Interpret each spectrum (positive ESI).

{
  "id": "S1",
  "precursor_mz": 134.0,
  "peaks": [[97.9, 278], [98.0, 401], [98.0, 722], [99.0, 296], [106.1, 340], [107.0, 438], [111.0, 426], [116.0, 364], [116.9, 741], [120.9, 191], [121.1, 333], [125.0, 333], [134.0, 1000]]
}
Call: Likely inorganic or metal-containing ion. tR 829 s.

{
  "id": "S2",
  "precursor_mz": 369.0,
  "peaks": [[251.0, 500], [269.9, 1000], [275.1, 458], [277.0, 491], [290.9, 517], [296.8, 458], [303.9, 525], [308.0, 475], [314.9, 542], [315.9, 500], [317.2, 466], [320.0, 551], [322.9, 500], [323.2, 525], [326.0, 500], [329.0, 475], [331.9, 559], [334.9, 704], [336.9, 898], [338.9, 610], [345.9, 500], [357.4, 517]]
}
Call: Likely inorganic or metal-containing ion. tR 830 s.

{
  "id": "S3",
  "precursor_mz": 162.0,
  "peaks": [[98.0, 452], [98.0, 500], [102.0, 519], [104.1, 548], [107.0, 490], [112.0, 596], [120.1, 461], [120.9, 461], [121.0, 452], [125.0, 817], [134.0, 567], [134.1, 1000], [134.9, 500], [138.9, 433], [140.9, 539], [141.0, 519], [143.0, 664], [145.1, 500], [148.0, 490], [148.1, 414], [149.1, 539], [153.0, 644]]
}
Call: Likely inorganic or metal-containing ion. tR 831 s.

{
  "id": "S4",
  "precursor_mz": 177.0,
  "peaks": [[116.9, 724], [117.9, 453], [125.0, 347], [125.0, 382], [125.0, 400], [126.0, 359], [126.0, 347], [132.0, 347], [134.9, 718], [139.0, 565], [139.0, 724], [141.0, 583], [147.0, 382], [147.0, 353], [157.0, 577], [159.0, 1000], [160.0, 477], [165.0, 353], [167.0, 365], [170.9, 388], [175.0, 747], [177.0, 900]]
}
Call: Likely inorganic or metal-containing ion. tR 831 s.

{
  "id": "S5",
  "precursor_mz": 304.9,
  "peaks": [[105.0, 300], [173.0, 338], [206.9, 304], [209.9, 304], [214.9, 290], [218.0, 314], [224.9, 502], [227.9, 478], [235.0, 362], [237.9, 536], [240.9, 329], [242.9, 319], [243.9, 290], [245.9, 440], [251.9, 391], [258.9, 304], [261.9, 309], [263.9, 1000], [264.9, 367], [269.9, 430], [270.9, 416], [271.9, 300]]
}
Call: Likely inorganic or metal-containing ion. tR 832 s.

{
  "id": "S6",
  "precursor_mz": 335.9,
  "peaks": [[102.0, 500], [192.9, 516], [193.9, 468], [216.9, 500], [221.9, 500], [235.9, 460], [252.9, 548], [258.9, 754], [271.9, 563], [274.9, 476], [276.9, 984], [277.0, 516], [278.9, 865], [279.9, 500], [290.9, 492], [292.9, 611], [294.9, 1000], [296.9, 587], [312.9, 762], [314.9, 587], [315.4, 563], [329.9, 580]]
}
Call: Likely inorganic or metal-containing ion. tR 838 s.

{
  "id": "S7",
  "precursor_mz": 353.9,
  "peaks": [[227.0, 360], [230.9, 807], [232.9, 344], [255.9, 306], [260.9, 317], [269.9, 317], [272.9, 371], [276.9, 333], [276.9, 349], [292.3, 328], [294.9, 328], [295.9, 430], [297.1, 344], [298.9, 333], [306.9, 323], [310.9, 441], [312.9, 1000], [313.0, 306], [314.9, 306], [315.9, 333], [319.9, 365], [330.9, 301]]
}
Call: Likely inorganic or metal-containing ion. tR 838 s.

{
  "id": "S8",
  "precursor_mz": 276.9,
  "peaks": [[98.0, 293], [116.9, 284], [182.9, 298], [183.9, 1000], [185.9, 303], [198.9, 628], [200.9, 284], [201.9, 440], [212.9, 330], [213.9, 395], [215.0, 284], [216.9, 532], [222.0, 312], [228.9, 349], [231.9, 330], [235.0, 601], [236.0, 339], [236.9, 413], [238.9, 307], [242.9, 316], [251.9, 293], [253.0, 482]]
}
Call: Likely inorganic or metal-containing ion. tR 839 s.

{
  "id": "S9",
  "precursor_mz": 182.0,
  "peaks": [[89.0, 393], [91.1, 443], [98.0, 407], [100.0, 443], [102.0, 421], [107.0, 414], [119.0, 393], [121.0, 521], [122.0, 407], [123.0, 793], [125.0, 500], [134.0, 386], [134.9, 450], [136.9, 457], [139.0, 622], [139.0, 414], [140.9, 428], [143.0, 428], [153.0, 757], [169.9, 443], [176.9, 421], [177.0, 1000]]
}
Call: Likely inorganic or metal-containing ion. tR 840 s.

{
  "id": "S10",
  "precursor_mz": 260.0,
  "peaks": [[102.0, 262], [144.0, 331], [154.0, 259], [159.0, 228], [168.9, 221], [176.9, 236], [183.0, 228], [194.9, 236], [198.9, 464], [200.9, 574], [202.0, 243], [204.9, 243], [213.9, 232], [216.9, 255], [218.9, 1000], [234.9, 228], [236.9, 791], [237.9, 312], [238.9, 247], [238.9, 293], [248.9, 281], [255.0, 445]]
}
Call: Likely inorganic or metal-containing ion. tR 841 s.

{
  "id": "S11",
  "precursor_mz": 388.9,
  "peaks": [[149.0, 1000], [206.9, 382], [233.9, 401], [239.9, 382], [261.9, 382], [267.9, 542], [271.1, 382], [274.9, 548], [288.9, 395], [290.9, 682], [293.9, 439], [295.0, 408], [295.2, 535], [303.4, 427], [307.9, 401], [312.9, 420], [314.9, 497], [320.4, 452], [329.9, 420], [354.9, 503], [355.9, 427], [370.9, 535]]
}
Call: Likely inorganic or metal-containing ion. tR 841 s.

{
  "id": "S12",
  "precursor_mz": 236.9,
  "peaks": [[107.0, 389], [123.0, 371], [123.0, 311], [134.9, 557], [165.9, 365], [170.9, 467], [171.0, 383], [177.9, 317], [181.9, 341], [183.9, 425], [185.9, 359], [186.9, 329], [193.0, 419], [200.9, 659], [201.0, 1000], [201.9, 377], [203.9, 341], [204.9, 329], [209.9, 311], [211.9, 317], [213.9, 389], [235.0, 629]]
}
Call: Likely inorganic or metal-containing ion. tR 841 s.

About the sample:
Species: Homo sapiens
Acquired on: maXis
Study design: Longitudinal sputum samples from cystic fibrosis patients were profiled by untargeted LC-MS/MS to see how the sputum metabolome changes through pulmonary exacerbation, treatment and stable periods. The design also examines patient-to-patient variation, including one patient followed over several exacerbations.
Clinical group: cystic fibrosis
Material: sputum
Method: Bruker maXis qTOF, positive mode, LC-MS/MS
Extract: ethyl acetate then methanol
Study: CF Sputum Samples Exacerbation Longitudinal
Tags: cystic fibrosis, sputum
MassIVE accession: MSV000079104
